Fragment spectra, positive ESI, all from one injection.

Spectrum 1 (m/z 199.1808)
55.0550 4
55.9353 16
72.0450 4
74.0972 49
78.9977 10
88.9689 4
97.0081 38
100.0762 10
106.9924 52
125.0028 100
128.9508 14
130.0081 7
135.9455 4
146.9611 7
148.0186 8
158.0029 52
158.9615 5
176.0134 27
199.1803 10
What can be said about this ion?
Ion formula probably C11H23N2O+. A better scan would help confirm this. Much of the strong signal is not assigned to this ion. Retention 5.2 min.

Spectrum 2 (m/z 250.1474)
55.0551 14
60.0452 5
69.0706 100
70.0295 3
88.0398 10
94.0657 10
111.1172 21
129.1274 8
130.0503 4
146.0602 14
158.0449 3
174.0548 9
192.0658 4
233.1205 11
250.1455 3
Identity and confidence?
Ion formula probably C11H24NO3S+. Retention 5.2 min.
Possible structures for C11H23NO3S [M+H]+ (probability): 2-amino-3-(8-hydroxyoctylsulfanyl)propanoic acid, NC(CSCCCCCCCCO)C(=O)O 0.38; something else 0.62
Peak formulas, by exact mass: 250.1455 precursor; 129.1274 C8H17O+ (C3H7NO2S lost); 111.1172 C8H15+ (C3H9NO3S lost); 94.0657 C6H8N+ (C5H16O3S lost); 88.0398 C3H6NO2+ (C8H18OS lost); 69.0706 C5H9+ (C6H15NO3S lost); 60.0452 C2H6NO+ (C9H18O2S lost); 55.0551 C4H7+ (C7H17NO3S lost)

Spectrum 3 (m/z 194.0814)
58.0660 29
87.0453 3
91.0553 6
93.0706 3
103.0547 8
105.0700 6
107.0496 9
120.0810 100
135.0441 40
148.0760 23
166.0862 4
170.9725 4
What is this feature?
Tentatively Phenylacetylglycine, O=C(O)CNC(=O)Cc1ccccc1 (C10H11NO3, [M+H]+). Retention 5.3 min.
Possible structures for C10H11NO3 [M+H]+ (probability): Phenylacetylglycine, O=C(O)CNC(=O)Cc1ccccc1 0.62; N-Formyl-phenylalanine, O=CNC(Cc1ccccc1)C(=O)O 0.08; something else 0.30
Peak formulas, by exact mass: 166.0862 C9H12NO2+ (CO lost); 148.0760 C9H10NO+ (CH2O2 lost); 135.0441 C8H7O2+ (C2H5NO lost); 120.0810 C8H10N+ (C2H2O3 lost); 107.0496 C7H7O+ (C3H5NO2 lost); 105.0700 C8H9+ (C2H3NO3 lost); 103.0547 C8H7+ (C2H5NO3 lost); 91.0553 C7H7+ (C3H5NO3 lost); 58.0660 C3H8N+ (C7H4O3 lost)

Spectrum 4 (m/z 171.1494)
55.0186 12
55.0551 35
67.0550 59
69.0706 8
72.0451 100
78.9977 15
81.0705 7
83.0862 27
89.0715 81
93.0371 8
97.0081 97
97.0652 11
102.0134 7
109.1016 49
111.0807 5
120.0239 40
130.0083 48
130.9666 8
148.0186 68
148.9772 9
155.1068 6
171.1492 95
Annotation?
C9H19N2O+; most likely C9H18N2O as [M+H]+. No structure assigned. Retention 5.3 min.
Possible structures for C9H18N2O [M+H]+ (probability): 3-Cyclohexyl-1,1-dimethylurea, CN(C)C(=O)NC1CCCCC1 0.42; something else 0.58
Peak formulas, by exact mass: 171.1492 precursor; 111.0807 C7H11O+ (C2H8N2 lost); 109.1016 C8H13+ (CH6N2O lost); 97.0652 C6H9O+ (C3H10N2 lost); 89.0715 C3H9N2O+ (C6H10 lost); 83.0862 C6H11+ (C3H8N2O lost); 81.0705 C6H9+ (C3H10N2O lost); 72.0451 C3H6NO+ (C6H13N lost); 69.0706 C5H9+ (C4H10N2O lost); 67.0550 C5H7+ (C4H12N2O lost); 55.0551 C4H7+ (C5H12N2O lost); 55.0186 C3H3O+ (C6H16N2 lost)

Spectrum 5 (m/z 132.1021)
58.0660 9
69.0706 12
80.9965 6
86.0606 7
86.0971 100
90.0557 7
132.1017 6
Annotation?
[M+H]+ of C6H13NO2; a weak lead is Isoleucine, CCC(C)C(N)C(=O)O or something close to it. Likely class: Carboxylic acids and derivatives. Retention 5.3 min.
Possible structures for C6H13NO2 [M+H]+ (probability): Isoleucine, CCC(C)C(N)C(=O)O 0.26; Leucine, CC(C)CC(N)C(=O)O 0.09; Norleucine, CCCCC(N)C(=O)O 0.03; something else 0.62
Peak formulas, by exact mass: 132.1017 precursor; 90.0557 C3H8NO2+ (C3H6 lost); 86.0971 C5H12N+ (CH2O2 lost); 86.0606 C4H8NO+ (C2H6O lost); 69.0706 C5H9+ (CH5NO2 lost); 58.0660 C3H8N+ (C3H6O2 lost)

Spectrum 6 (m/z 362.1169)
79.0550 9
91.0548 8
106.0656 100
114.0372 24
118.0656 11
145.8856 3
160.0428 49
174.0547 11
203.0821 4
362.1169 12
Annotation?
Likely Metampicillin, C=NC(C(O)=NC1C(=O)N2C1SC(C)(C)C2C(=O)O)c1ccccc1 (C17H19N3O4S, [M+H]+). Likely class: Peptidomimetics. Retention 5.5 min.
Possible structures for C17H19N3O4S [M+H]+ (probability): Metampicillin, C=NC(C(O)=NC1C(=O)N2C1SC(C)(C)C2C(=O)O)c1ccccc1 0.86; something else 0.14
Peak formulas, by exact mass: 362.1169 precursor; 203.0821 C11H11N2O2+ (C6H9NO2S lost); 160.0428 C6H10NO2S+; 118.0656 C8H8N+; 114.0372 C5H8NS+; 106.0656 C7H8N+; 91.0548 C7H7+ benzyl/tropylium; 79.0550 C6H7+

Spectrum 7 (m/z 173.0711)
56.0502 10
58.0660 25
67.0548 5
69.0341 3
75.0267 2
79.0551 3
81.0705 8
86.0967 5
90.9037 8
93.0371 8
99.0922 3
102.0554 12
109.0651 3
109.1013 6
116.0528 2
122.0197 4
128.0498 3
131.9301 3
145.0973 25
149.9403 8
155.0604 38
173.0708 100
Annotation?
Ion formula probably C10H9N2O+. This spectrum alone may not be enough to confirm it. Retention 5.4 min.

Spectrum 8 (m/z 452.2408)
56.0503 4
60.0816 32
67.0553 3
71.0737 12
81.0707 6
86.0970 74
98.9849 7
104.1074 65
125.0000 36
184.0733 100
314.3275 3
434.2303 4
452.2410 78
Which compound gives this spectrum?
C20H39NO8P+; most likely C20H38NO8P as [M+H]+. No structure assigned. Likely class: Glycerophospholipids. Retention 5.5 min.
Peak formulas, by exact mass: 452.2410 precursor; 184.0733 C5H15NO4P+; 125.0000 C2H6O4P+; 104.1074 C5H14NO+; 98.9849 H4O4P+; 86.0970 C5H12N+; 81.0707 C6H9+; 60.0816 C3H10N+; 56.0503 C3H6N+

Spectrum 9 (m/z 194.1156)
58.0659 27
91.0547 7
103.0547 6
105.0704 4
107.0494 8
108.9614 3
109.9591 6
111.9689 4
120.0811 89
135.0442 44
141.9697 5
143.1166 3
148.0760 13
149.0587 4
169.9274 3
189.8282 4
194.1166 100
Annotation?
Low-mass fragments fit 120.0811 C8H10N+, 58.0659 C3H8N+. No formula scored well. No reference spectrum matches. Retention 5.3 min.

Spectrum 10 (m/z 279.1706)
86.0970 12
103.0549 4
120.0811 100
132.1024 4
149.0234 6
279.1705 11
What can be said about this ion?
[M+H]+ of C15H22N2O3; a weak lead is H-Phe-Leu-OH, CC(C)CC(NC(=O)C(N)Cc1ccccc1)C(=O)O or something close to it. Likely class: Carboxylic acids and derivatives. Retention 5.2 min.
Peak formulas, by exact mass: 279.1705 precursor; 149.0234 C8H5O3+ (C7H18N2 lost); 120.0811 C8H10N+ (C7H13NO3 lost); 86.0970 C5H12N+ (C10H11NO3 lost)

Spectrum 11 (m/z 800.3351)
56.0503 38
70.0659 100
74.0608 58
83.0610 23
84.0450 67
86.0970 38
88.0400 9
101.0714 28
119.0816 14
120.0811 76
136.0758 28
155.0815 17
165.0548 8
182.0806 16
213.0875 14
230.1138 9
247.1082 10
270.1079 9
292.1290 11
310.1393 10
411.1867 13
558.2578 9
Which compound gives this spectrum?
Low-mass fragments fit 120.0811 C8H10N+, 119.0816 C4H11N2O2+, 101.0714 C4H9N2O+, 88.0400 C3H6NO2+, 86.0970 C5H12N+, 84.0450 C4H6NO+, 83.0610 C4H7N2+, 74.0608 C3H8NO+, 70.0659 C4H8N+, 56.0503 C3H6N+. No formula scored well. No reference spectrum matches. Retention 5.2 min.

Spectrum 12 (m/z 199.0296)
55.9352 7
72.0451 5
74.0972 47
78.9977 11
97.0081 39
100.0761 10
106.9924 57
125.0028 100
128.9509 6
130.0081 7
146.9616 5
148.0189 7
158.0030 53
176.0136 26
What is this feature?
No formula scored well. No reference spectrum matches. Retention 5.1 min.

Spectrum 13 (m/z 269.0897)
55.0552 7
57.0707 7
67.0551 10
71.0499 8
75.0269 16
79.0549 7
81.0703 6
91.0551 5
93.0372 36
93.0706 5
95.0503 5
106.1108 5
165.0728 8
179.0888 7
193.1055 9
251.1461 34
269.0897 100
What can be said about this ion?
Ion formula C13H14N2NaO3+; adduct and structure open. This ion alone may not settle the call. Retention 5.4 min.

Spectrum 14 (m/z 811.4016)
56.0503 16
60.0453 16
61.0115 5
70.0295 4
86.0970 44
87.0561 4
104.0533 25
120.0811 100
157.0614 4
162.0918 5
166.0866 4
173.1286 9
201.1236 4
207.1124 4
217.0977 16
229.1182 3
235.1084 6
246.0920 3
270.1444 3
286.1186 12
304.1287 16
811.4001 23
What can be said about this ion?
Ion formula probably C36H59N8O11S+. Retention 5.3 min.
Peak formulas, by exact mass: 811.4001 precursor; 286.1186 C7H20N5O5S+; 235.1084 C12H15N2O3+; 217.0977 C12H13N2O2+; 201.1236 C9H17N2O3+; 173.1286 C8H17N2O2+; 162.0918 C10H12NO+; 157.0614 C6H9N2O3+; 120.0811 C8H10N+; 104.0533 C4H10NS+; 86.0970 C5H12N+; 70.0295 C3H4NO+; 61.0115 C2H5S+; 60.0453 C2H6NO+; 56.0503 C3H6N+

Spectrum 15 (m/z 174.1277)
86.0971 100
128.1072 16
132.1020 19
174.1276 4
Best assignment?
Ion formula C12H16N+; adduct and structure open. A better scan would help confirm this. Retention 5.2 min.
Possible structures for C12H15N [M+H]+ (probability): 2,2,4-Trimethyl-1,2-dihydroquinoline, CC1=CC(C)(C)Nc2ccccc21 0.17; something else 0.83
Peak formulas, by exact mass: 174.1276 precursor; 86.0971 C5H12N+ (C7H4 lost)

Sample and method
Organism: Mus musculus domesticus
Mass spectrometer: Q Exactive
This injection: material: serum
Title: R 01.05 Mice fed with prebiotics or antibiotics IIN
